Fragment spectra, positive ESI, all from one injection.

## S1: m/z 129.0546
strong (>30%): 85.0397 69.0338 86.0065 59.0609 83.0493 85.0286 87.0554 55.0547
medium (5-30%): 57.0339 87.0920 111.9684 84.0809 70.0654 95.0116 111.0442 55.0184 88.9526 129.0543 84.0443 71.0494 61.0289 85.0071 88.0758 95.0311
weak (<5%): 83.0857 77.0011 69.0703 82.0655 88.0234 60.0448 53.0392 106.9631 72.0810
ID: Neutral losses: H2O to 111.0442, CH2O2 to 83.0493, C2H4O2 to 69.0338, C2H2O3 to 55.0547. By mass alone: 87.0554 C3H7N2O+, 85.0397 C3H5N2O+, 85.0286 C4H5O2+, 84.0443 C4H6NO+, 71.0494 C4H7O+, 69.0338 C4H5O+, 61.0289 C2H5O2+, 59.0609 C2H7N2+, 57.0339 C3H5O+, 55.0547 C4H7+, 55.0184 C3H3O+. Elutes at 237 s.

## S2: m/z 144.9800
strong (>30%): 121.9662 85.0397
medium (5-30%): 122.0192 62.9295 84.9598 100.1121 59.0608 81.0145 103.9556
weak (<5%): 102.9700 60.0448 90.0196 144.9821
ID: Neutral losses: C2H4O2 to 84.9598. Elutes at 231 s.

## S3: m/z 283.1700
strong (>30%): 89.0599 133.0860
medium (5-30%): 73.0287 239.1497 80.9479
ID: The ion is C19H23O2+. This scan alone may not settle the call. (p = 0.91). Elutes at 235 s.
Annotated peaks: 73.0287: C3H5O2+

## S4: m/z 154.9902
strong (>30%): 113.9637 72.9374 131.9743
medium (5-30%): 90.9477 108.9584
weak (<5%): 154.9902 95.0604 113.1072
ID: Reads as inorganic or metal-containing ion. (p = 0.80). Elutes at 236 s.

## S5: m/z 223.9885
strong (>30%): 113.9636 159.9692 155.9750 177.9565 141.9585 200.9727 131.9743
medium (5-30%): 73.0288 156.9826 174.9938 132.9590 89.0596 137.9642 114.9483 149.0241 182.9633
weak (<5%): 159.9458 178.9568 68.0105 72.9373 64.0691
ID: Reads as inorganic or metal-containing ion. (p = 0.80). Elutes at 236 s.

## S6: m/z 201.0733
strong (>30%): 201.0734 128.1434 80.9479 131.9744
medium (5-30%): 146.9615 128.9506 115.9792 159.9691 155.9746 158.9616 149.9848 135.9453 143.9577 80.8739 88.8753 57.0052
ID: Reads as inorganic or metal-containing ion. (p = 0.80). Elutes at 234 s.

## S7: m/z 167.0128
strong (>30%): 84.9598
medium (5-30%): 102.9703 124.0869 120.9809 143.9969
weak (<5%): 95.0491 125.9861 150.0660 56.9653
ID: Reads as calcium adduct ion (CaC5H7N2O2+). (p = 0.89). Elutes at 236 s.

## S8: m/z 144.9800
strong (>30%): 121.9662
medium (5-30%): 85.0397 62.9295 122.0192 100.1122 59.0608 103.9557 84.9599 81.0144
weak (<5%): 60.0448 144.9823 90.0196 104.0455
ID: No annotation. Elutes at 242 s.

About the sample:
MS platform: Q Exactive
Method: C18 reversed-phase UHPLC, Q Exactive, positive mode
Run type: blank
Project: EMP 500 Metabolomics
